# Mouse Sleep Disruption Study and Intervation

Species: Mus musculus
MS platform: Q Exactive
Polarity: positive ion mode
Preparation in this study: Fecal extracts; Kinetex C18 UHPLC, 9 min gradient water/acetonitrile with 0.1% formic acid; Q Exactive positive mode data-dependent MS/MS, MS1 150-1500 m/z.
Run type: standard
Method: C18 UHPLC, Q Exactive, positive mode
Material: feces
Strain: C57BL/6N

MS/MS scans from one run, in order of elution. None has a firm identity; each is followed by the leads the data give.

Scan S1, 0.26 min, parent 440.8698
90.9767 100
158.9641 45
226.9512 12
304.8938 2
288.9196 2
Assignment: Reads as inorganic or metal-containing ion. (p = 0.80)

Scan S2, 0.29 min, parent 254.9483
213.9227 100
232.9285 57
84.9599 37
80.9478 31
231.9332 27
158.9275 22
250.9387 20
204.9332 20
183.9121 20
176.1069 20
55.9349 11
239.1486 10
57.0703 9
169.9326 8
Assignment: Reads as inorganic or metal-containing ion. (p = 0.80)

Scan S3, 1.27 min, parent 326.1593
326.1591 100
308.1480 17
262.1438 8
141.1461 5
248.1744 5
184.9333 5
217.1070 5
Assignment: Best ion formula, uncertain: C16H24NO6+. (p = 0.73).
Annotated peaks: 217.1070: C10H17O5+; 262.1438: C15H20NO3+ (loss of CH2O2 + H2O); 308.1480: C16H22NO5+ (loss of H2O); 326.1591: C16H24NO6+ (precursor)

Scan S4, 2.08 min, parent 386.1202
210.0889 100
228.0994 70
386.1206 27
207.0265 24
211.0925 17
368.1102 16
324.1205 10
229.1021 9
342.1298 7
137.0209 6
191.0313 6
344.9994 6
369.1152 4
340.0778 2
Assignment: Ion C18H21NNaO7+, likely [M+Na]+ of C18H21NO7; structure open. (p = 0.71).
Annotated peaks: 137.0209: C5H6NaO3+; 191.0313: C8H8NaO4+; 207.0265: C8H8NaO5+; 210.0889: C12H13NNaO+; 228.0994: C12H15NNaO2+; 324.1205: C17H19NNaO4+ (loss of CH2O3); 342.1298: C17H21NNaO5+ (loss of CO2); 368.1102: C18H19NNaO6+ (loss of H2O); 386.1206: C18H21NNaO7+ (precursor)

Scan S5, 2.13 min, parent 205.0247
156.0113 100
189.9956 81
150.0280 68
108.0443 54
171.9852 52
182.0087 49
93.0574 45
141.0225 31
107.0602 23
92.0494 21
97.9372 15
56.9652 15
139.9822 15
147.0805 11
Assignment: Not annotated.

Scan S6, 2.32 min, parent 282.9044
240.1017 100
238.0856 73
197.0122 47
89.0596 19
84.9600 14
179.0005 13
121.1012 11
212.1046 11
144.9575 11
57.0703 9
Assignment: Unknown.

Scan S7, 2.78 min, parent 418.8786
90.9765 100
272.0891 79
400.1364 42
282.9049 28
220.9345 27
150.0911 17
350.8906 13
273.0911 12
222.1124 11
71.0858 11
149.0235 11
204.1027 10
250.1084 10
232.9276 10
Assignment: Reads as inorganic or metal-containing ion. A better scan would help confirm this. (p = 0.51)

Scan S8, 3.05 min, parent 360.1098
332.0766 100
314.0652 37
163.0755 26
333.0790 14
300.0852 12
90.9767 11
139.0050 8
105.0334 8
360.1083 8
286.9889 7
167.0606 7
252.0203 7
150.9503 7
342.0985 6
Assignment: Ion C18H18NO7+, likely [M+H]+ of C18H17NO7; structure open. (p = 0.75).
Annotated peaks: 105.0334: C7H5O+; 163.0755: C10H11O2+; 300.0852: C16H14NO5+ (loss of C2H4O2); 314.0652: C16H12NO6+ (loss of C2H6O); 332.0766: C16H14NO7+ (loss of C2H4); 342.0985: C18H16NO6+ (loss of H2O); 360.1083: C18H18NO7+ (precursor)

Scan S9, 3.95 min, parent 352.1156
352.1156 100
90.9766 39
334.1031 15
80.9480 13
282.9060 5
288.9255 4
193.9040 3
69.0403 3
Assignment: The ion is C18H19NNaO5+. This ion alone may not settle the call.

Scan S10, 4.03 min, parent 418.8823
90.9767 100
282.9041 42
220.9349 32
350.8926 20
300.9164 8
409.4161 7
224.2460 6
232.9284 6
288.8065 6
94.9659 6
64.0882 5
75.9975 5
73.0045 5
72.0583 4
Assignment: Reads as inorganic or metal-containing ion. (p = 0.80)

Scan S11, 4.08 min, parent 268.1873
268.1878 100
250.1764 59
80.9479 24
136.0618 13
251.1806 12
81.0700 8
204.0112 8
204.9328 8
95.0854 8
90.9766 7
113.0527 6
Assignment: Mass differences fit H2O to 250.1764.

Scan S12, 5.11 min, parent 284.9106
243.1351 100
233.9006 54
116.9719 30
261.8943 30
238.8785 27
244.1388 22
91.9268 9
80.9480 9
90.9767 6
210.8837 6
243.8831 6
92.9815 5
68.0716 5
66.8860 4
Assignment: Reads as inorganic or metal-containing ion. (p = 0.80)
